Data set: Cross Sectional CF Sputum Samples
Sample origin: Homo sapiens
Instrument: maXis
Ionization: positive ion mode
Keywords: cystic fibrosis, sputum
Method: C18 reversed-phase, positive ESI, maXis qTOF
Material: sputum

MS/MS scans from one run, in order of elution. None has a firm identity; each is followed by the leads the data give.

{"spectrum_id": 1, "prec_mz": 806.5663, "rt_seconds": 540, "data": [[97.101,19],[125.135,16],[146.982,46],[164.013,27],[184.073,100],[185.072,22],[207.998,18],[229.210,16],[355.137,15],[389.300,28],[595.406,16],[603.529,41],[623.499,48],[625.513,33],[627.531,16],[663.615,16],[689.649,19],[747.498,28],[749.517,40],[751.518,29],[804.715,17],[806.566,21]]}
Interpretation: A weak lead: PC 38:6, C46H80NO8P, [M+H]+.
Assigned peaks: 97.101 C7H13+; 184.073 C5H15NO4P+; 627.531 C41H71O4+; 747.498 C43H72O8P+ (loss of C3H9N); 751.518 C42H74NO8P+•; 806.566 C46H81NO8P+ precursor

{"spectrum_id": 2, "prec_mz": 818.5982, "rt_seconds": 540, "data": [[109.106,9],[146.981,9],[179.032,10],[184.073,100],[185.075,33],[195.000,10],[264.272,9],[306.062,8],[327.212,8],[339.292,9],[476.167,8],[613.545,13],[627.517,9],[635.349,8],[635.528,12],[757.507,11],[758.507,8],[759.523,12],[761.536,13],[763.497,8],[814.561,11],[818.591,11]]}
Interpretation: Best ion formula, uncertain: C48H85NO7P+. A better scan would help confirm this.
Assigned peaks: 184.073 C5H15NO4P+; 327.212 C25H27+; 761.536 C44H76NO7P+•

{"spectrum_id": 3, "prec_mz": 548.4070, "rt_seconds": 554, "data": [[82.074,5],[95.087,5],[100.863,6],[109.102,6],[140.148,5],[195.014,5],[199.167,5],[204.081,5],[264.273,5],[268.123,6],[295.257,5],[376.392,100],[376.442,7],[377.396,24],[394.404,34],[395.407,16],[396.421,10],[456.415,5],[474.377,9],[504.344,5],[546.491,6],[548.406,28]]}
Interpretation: A weak lead: LPE O-24:2, C29H58NO6P, [M+H]+.
Assigned peaks: 95.087 C7H11+; 376.392 C26H50N+; 394.404 C26H52NO+; 396.421 C26H54NO+; 504.344 C26H51NO6P+ (loss of C3H8); 548.406 C29H59NO6P+ precursor

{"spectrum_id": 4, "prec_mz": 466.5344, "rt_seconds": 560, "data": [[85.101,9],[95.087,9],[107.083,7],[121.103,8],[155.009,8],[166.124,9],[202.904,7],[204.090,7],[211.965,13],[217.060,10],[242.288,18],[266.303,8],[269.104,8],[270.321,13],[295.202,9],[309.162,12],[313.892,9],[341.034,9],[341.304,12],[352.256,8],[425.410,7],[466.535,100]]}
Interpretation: Best ion formula, uncertain: C32H68N+.

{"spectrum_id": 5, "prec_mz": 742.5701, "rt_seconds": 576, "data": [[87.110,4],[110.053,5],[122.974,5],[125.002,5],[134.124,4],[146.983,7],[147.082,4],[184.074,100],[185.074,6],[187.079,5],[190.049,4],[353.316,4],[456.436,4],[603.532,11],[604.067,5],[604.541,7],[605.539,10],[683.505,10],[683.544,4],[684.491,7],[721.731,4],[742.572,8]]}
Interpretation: A weak lead: PC O-34:3, C42H80NO7P, [M+H]+.
Assigned peaks: 146.983 C4H4O4P+; 184.074 C5H15NO4P+; 190.049 C10H8NO3+; 603.532 C39H71O4+; 604.541 C35H75NO4P+; 683.505 C39H72O7P+ (loss of C3H9N); 742.572 C42H81NO7P+ precursor

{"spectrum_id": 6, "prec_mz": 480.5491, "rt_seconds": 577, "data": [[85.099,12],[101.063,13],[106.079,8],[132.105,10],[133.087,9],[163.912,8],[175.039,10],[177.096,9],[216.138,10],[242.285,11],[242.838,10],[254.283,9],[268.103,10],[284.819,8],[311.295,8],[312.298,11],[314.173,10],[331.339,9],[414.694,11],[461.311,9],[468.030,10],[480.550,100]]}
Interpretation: Best ion formula, uncertain: C33H70N+. A better scan would help confirm this.

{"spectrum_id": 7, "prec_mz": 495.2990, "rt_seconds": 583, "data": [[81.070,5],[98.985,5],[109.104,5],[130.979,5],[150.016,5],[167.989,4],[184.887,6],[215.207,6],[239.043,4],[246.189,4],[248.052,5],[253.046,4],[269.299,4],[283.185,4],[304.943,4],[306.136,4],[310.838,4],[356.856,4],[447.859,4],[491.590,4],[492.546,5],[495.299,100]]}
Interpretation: Composition C29H45NaO3P+; not identified further. This ion alone may not settle the call.

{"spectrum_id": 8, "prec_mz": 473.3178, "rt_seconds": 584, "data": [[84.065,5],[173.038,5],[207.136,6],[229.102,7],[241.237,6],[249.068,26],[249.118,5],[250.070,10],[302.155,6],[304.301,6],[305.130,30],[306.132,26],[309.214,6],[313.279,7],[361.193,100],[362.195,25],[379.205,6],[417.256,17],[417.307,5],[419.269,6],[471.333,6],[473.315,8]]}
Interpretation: Likely formula C29H45O3P ([M+H]+, ion C29H46O3P+). Class: Benzene and substituted derivatives.
Chance of each structure for C29H45O3P [M+H]+: CC(C)(C)c1ccc(OP(C)(=O)Oc2ccc(C(C)(C)C)cc2C(C)(C)C)c(C(C)(C)C)c1 0.25; bis(2,4-ditert-butylphenyl) methyl phosphite, COP(Oc1ccc(C(C)(C)C)cc1C(C)(C)C)Oc1ccc(C(C)(C)C)cc1C(C)(C)C 0.14; Cc1cc(C(C)(C)C)c(OP(O)Oc2ccc(C(C)(C)C)cc2C(C)(C)C)c(C(C)(C)C)c1 0.11; not listed 0.50
Assigned peaks: 229.102 C18H13+; 249.068 C13H14O3P+; 305.130 C17H22O3P+; 361.193 C21H30O3P+; 417.256 C25H38O3P+ (loss of C4H8); 419.269 C25H40O3P+ (loss of C4H6); 473.315 C29H46O3P+ precursor

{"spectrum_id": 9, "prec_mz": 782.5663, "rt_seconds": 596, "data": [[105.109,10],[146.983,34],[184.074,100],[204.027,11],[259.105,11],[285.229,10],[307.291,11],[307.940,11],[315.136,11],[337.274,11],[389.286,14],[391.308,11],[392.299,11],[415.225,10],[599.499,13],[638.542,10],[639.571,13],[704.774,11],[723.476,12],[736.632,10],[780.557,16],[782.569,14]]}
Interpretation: Probably PC 36:4, C44H80NO8P, as [M+H]+.
Assigned peaks: 146.983 C4H4O4P+; 184.074 C5H15NO4P+; 204.027 C3H11NO7P+; 337.274 C21H37O3+; 389.286 C28H37O+; 599.499 C39H67O4+; 639.571 C43H75O3+; 782.569 C44H81NO8P+ precursor

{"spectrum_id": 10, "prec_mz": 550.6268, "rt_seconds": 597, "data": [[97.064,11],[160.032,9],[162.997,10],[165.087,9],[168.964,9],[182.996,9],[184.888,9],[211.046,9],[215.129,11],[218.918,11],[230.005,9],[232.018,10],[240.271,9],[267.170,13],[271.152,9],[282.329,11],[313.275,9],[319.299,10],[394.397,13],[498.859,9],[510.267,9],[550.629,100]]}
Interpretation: Best ion formula, uncertain: C38H80N+.

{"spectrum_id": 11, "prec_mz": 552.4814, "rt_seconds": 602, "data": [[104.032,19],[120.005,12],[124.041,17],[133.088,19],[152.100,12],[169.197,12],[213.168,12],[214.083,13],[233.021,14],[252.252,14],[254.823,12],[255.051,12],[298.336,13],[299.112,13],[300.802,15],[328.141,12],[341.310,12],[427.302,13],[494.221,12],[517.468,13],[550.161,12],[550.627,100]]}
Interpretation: No confident formula. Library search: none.

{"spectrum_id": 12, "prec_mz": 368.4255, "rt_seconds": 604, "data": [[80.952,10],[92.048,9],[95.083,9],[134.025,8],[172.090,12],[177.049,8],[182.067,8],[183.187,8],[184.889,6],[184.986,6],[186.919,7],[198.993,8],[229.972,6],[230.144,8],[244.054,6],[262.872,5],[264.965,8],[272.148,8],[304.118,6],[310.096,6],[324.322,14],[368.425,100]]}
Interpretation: Best ion formula, uncertain: C25H54N+. A better scan would help confirm this.

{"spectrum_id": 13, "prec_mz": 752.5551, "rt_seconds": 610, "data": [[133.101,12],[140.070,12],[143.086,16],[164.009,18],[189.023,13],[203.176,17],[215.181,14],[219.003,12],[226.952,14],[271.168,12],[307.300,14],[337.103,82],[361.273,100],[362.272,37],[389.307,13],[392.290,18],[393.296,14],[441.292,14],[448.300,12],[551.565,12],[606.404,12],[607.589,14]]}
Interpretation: Best ion formula, uncertain: C43H79NO7P+.

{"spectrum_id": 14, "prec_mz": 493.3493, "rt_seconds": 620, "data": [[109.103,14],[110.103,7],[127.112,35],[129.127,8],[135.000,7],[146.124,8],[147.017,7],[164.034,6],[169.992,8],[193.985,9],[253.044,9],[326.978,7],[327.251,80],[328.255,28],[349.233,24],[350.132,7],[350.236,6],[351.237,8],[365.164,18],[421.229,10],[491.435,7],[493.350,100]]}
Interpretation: Best ion formula, uncertain: C27H50NaO6+.
Assigned peaks: 127.112 C8H15O+; 129.127 C8H17O+; 349.233 C19H34NaO4+; 493.350 C27H50NaO6+ precursor

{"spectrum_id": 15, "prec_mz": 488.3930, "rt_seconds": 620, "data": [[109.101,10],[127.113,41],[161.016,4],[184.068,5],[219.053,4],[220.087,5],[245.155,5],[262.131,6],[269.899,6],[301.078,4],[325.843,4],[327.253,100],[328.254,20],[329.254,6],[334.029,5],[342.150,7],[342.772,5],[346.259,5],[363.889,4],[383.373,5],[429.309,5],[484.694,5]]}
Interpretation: Best ion formula, uncertain: C27H54NO6+.
Assigned peaks: 109.101 C8H13+; 245.155 C16H21O2+; 327.253 C19H35O4+; 346.259 C18H36NO5+

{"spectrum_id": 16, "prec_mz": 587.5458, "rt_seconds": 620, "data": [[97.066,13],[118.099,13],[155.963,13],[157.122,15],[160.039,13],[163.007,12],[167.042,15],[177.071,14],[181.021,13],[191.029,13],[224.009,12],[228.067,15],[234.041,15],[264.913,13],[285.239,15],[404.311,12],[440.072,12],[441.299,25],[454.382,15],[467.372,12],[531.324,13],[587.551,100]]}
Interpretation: Best ion formula, uncertain: C36H72N2NaO2+. This ion alone may not settle the call.

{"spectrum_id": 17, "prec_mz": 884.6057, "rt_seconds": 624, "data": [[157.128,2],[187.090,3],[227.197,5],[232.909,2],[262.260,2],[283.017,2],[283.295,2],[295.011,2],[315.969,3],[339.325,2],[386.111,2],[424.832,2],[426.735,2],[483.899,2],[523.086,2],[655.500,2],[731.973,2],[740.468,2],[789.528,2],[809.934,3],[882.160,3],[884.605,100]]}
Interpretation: Composition C46H87NNaO13+; not identified further. This ion alone may not settle the call.

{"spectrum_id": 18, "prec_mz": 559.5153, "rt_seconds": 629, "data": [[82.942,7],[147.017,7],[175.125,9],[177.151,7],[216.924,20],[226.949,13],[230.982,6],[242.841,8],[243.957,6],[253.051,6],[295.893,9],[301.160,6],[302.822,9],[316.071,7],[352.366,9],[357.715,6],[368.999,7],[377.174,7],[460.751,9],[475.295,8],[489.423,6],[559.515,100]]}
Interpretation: Best ion formula, uncertain: C34H68N2NaO2+. This ion alone may not settle the call.

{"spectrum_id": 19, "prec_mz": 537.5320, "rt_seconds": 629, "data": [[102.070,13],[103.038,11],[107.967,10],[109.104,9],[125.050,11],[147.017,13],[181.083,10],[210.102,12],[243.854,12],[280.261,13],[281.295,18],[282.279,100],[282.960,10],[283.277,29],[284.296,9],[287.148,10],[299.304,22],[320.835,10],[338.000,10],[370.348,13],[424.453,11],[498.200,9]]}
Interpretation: Likely formula C34H68N2O2 ([M+H]+, ion C34H69N2O2+). A better scan would help confirm this.
Chance of each structure for C34H68N2O2 [M+H]+: N-[2-(hexadecanoylamino)ethyl]hexadecanamide, CCCCCCCCCCCCCCCC(=O)NCCNC(=O)CCCCCCCCCCCCCCC 0.27; 2-hexyl-N-[2-(2-hexyldecanoylamino)ethyl]decanamide, CCCCCCCCC(CCCCCC)C(=O)NCCNC(=O)C(CCCCCC)CCCCCCCC 0.04; not listed 0.69
Assigned peaks: 281.295 C18H37N2+; 282.279 C18H36NO+; 284.296 C18H38NO+; 299.304 C18H39N2O+; 424.453 C28H58NO+

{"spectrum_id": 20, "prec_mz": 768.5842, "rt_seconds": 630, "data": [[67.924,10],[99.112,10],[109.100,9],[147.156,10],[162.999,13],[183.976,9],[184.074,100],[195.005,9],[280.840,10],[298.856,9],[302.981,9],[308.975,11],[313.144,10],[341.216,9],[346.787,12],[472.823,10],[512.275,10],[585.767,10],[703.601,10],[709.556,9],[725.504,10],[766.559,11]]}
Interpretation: A weak lead: PC O-36:4, C44H82NO7P, [M+H]+. A better scan would help confirm this.
Assigned peaks: 162.999 CH8O7P+; 184.074 C5H15NO4P+; 195.005 C5H8O6P+; 313.144 C19H21O4+; 709.556 C42H78O6P+ (loss of C2H5NO)

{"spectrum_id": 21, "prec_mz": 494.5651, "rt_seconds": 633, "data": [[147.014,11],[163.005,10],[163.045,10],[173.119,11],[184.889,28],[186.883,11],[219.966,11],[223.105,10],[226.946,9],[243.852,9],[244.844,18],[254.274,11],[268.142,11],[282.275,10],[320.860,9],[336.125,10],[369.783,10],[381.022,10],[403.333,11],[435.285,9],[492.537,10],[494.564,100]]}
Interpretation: Best ion formula, uncertain: C34H72N+. Some main peaks are unassigned, so the spectrum may be mixed.

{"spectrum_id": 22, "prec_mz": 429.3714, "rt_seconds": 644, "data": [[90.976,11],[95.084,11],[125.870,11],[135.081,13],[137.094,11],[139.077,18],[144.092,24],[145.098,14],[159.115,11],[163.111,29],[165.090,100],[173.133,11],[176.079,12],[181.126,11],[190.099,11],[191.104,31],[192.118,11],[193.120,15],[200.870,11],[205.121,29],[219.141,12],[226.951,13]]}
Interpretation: Best ion formula, uncertain: C29H49O2+. Some main peaks are unassigned, so the spectrum may be mixed.
